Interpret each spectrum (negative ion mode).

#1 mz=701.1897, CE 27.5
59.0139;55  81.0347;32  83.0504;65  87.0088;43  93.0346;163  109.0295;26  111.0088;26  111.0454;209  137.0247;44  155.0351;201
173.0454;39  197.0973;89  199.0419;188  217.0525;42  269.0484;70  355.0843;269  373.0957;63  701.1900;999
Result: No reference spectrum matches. Formula: undetermined. By mass alone: 155.0351 C7H7O4-, 111.0454 C6H7O2-, 111.0088 C5H3O3-, 109.0295 C6H5O2-, 93.0346 C6H5O-, 87.0088 C3H3O3-, 83.0504 C5H7O-, 81.0347 C5H5O-, 59.0139 C2H3O2-.

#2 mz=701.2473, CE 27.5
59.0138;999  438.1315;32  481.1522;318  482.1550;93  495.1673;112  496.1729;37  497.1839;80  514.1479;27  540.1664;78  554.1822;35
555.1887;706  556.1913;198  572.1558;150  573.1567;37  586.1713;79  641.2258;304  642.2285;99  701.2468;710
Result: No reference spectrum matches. Tentative formulas, best first: C34H39F2N4O8S- (100% of fragment height). Top candidate: [M-H]- of C34H40F2N4O8S. If C34H39F2N4O8S-: assigned ions: 641.2258 C32H35F2N4O6S-, 59.0138 C2H3O2-. Precursor loses C2H4O2 to 641.2258, C6H10O4 to 555.1887.

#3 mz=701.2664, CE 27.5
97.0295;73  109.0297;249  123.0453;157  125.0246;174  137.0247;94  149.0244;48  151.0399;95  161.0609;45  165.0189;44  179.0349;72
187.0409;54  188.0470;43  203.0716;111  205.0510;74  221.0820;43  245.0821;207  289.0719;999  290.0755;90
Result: Ion formula probably C32H45O17-.
Fragment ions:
  97.0295 = C5H5O2-
  109.0297 = C6H5O2-
  123.0453 = C7H7O2-
  125.0246 = C6H5O3-
  137.0247 = C7H5O3-
  149.0244 = C8H5O3-
  151.0399 = C8H7O3-
  161.0609 = C10H9O2-
  165.0189 = C8H5O4-
  179.0349 = C9H7O4-
  187.0409 = C11H7O3-
  203.0716 = C12H11O3-
  205.0510 = C11H9O4-
  221.0820 = C12H13O4-
  245.0821 = C14H13O4-
  289.0719 = C15H13O6-

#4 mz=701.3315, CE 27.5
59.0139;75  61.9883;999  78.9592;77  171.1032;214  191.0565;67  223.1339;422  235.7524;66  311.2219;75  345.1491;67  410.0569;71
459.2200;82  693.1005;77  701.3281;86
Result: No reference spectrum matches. Formula: undetermined. By mass alone: 171.1032 C9H15O3-, 59.0139 C2H3O2-.

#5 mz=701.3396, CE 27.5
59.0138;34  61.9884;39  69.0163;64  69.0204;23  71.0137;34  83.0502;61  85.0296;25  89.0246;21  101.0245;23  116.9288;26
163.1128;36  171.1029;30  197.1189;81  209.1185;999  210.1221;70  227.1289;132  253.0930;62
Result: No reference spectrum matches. Formula: undetermined. By mass alone: 83.0502 C5H7O-.

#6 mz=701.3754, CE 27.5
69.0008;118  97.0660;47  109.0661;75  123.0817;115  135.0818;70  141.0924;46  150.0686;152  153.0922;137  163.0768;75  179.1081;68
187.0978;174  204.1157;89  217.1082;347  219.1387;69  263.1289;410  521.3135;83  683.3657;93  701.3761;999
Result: C35H57O14-; most likely C35H58O14 as [M-H]-. No structure assigned.
Fragment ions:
  97.0660 = C6H9O-
  109.0661 = C7H9O-
  123.0817 = C8H11O-
  135.0818 = C9H11O-
  141.0924 = C8H13O2-
  150.0686 = C9H10O2-•
  153.0922 = C9H13O2-
  163.0768 = C10H11O2-
  179.1081 = C11H15O2-
  187.0978 = C9H15O4-
  204.1157 = C13H16O2-•
  217.1082 = C10H17O5-
  219.1387 = C14H19O2-
  263.1289 = C15H19O4-
  521.3135 = C29H45O8-
  683.3657 = C35H55O13- loss of H2O
  701.3761 = precursor

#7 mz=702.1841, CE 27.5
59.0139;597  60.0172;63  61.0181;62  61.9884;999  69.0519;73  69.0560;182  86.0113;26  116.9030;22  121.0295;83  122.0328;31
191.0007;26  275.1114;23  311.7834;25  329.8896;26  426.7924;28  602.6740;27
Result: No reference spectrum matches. Tentative formulas, best first: C36H32NO14- (44% of fragment height). By mass alone: 59.0139 C2H3O2-.

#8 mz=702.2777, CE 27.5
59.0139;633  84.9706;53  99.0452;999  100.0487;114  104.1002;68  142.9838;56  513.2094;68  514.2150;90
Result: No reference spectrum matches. Formula: undetermined. By mass alone: 99.0452 C5H7O2-, 59.0139 C2H3O2-.

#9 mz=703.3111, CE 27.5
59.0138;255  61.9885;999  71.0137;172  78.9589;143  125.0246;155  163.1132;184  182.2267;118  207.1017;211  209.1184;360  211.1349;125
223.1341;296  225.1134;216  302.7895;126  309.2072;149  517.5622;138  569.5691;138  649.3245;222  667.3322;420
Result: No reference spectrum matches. Formula: undetermined. By mass alone: 163.1132 C11H15O-, 125.0246 C6H5O3-, 71.0137 C3H3O2-, 59.0138 C2H3O2-.

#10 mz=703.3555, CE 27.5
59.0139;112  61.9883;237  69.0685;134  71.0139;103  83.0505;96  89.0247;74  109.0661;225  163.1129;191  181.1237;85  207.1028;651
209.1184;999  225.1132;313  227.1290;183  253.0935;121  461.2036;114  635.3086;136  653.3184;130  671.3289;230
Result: Ion formula probably C34H55O15-.
Fragment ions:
  59.0139 = C2H3O2-
  71.0139 = C3H3O2-
  83.0505 = C5H7O-
  89.0247 = C3H5O3-
  109.0661 = C7H9O-
  163.1129 = C11H15O-
  181.1237 = C11H17O2-
  207.1028 = C12H15O3-
  209.1184 = C12H17O3-
  225.1132 = C12H17O4-
  227.1290 = C12H19O4-
  253.0935 = C9H17O8-
  461.2036 = C21H33O11-
  635.3086 = C33H47O12- loss of CH8O3
  653.3184 = C33H49O13- loss of CH6O2
  671.3289 = C33H51O14- loss of CH4O

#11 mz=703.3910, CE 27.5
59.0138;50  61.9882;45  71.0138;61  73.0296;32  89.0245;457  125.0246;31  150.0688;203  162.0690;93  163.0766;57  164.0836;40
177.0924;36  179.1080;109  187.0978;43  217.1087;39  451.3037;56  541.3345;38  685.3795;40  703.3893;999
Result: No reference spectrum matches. Formula: undetermined. By mass alone: 125.0246 C6H5O3-, 89.0245 C3H5O3-, 73.0296 C3H5O2-, 71.0138 C3H3O2-, 59.0138 C2H3O2-.

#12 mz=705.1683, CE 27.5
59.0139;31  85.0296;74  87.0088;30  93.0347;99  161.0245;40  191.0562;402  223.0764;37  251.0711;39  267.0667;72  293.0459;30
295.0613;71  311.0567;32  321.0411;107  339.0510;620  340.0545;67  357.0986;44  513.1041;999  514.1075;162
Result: Ion formula probably C32H33O18-.
Fragment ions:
  85.0296 = C4H5O2-
  93.0347 = C6H5O-
  161.0245 = C9H5O3-
  191.0562 = C7H11O6-
  267.0667 = C16H11O4-
  295.0613 = C17H11O5-
  339.0510 = C18H11O7-
  357.0986 = C19H17O7-
  513.1041 = C25H21O12-

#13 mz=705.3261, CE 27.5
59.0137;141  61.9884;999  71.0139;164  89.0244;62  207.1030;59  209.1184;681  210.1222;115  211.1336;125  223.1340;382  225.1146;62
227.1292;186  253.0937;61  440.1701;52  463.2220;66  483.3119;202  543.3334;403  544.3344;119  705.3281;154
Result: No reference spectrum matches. Formula: undetermined. By mass alone: 89.0244 C3H5O3-, 71.0139 C3H3O2-, 59.0137 C2H3O2-.

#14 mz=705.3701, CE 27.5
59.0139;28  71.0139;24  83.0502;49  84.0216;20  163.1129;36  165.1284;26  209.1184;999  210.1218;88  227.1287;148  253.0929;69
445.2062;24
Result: Ion formula probably C34H57O15-.
Fragment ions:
  83.0502 = C5H7O-
  209.1184 = C12H17O3-
  227.1287 = C12H19O4-
  253.0929 = C9H17O8-

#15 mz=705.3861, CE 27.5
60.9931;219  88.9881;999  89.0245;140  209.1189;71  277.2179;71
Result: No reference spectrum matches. Tentative formulas, best first: C38H57O12- (92% of fragment height). Top candidate: [M-H]- of C38H58O12. If C38H57O12-: fragment formulas: 277.2179 C18H29O2-, 209.1189 C12H17O3-, 89.0245 C3H5O3-, 88.9881 C2HO4-, 60.9931 CHO3-.

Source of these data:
Species named by the depositors: Schisandra chinensis
Acquired on: Q Exactive
Title: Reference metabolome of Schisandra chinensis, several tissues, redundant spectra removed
